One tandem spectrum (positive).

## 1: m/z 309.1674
193.0842;1 "C9H14NaO3+ (loss of C6H12O2)"
233.1152;3 "C12H18NaO3+ (loss of C3H8O2)"
251.1256;29 "C12H20NaO4+ (loss of C3H6O)"
273.1466;1
291.1567;5 "C15H24NaO4+ (loss of H2O)"
309.1670;100 "precursor"
Identity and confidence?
C15H26NaO5+; most likely C15H26O5 as [M+Na]+. No structure assigned. Estimated probability 0.85. Observed at 4.8 min.

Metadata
Acquired on: Q Exactive
Run type: blank
Project: Non-targeted Environmental Metabolomics of Marine DOM - EXPORTS 2018
